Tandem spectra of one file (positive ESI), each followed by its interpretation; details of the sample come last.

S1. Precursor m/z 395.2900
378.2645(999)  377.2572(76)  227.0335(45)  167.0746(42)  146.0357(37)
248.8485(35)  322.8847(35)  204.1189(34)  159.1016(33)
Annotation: Best ion formula, uncertain: C22H39N2O4+. This scan alone may not settle the call. Elutes at 498 s.
Assigned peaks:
- 378.2645 C22H36NO4+ loss of NH3

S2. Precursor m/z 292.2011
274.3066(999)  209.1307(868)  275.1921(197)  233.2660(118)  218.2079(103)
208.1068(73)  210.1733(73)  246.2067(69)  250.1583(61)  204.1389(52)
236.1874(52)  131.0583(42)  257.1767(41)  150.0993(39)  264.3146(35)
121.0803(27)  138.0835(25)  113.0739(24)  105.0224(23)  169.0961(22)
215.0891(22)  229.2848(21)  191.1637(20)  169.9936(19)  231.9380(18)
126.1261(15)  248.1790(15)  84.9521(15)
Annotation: Best ion formula, uncertain: C16H26N3O2+. This scan alone may not settle the call. Elutes at 497 s.

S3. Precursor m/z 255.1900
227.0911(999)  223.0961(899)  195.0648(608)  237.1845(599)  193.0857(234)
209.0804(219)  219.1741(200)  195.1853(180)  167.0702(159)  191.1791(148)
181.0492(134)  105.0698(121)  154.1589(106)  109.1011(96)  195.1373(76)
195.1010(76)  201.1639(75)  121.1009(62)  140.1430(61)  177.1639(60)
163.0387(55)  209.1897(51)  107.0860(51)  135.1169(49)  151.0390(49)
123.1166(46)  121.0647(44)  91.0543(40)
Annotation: Fragments with one fitting formula: 154.1589 C10H20N+, 140.1430 C9H18N+, 121.1009 C9H13+, 109.1011 C8H13+, 107.0860 C8H11+. Elutes at 478 s.

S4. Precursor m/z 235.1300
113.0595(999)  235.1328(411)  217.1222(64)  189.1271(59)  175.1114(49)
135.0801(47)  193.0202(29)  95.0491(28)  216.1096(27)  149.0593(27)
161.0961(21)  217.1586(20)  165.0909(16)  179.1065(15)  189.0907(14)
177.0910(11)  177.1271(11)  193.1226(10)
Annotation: Best ion formula, uncertain: C14H19O3+. Elutes at 436 s.
Assigned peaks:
- 113.0595 C6H9O2+ loss of C8H10O
- 135.0801 C9H11O+ loss of C5H8O2
- 175.1114 C12H15O+ loss of C2H4O2
- 189.1271 C13H17O+ loss of CH2O2
- 217.1222 C14H17O2+ loss of H2O
- 235.1328 precursor

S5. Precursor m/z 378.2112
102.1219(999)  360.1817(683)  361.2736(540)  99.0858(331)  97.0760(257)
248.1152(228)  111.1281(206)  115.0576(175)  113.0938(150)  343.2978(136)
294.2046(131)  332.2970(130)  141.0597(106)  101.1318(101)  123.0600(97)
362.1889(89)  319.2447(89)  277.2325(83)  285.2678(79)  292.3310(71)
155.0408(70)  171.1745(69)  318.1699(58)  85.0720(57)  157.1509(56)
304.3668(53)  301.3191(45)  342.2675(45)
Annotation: Fragments with one fitting formula: 171.1745 C11H23O+, 101.1318 C7H17+, 97.0760 C5H9N2+. Elutes at 446 s.

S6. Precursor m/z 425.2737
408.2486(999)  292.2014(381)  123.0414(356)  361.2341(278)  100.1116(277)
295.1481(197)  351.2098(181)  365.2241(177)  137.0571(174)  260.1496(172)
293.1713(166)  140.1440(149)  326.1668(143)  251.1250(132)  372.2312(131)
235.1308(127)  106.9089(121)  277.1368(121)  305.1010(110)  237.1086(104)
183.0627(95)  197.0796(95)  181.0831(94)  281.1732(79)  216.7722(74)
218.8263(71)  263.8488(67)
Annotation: Neutral losses: NH3 to 408.2486. Fragments with one fitting formula: 100.1116 C6H14N+. Elutes at 408 s.

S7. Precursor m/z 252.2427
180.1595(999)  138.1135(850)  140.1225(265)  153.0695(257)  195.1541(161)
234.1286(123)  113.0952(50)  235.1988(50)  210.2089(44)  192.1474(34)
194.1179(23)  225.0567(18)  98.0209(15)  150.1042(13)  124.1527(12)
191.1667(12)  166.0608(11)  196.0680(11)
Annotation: Ion formula C15H30N3+; adduct and structure open. This scan alone may not settle the call. Much of the strong signal is not assigned to this ion. Elutes at 441 s.

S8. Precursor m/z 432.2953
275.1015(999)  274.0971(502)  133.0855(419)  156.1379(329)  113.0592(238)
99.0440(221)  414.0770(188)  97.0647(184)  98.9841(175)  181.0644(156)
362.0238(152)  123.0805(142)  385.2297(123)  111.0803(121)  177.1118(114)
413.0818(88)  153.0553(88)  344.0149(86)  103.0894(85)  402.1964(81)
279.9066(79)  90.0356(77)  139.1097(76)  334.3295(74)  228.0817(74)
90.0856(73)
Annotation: Fragments with one fitting formula: 156.1379 C9H18NO+, 133.0855 C6H13O3+, 123.0805 C8H11O+, 111.0803 C7H11O+, 99.0440 C5H7O2+, 97.0647 C6H9O+. Possible markers: 133.0855 (polyethylene glycol unit). Elutes at 412 s.

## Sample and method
Organism or sample type: Homo sapiens
Mass spectrometer: LTQ Orbitrap Velos
Study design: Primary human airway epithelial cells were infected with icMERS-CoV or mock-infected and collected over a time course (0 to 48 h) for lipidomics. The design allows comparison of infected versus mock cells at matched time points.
Method: lipidomics, positive mode, LTQ Orbitrap Velos, HSS T3 column
Extract: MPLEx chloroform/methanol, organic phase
Material: primary human airway epithelial cells
Treatment: icMERS-CoV infection
Time: 0 h
Dataset: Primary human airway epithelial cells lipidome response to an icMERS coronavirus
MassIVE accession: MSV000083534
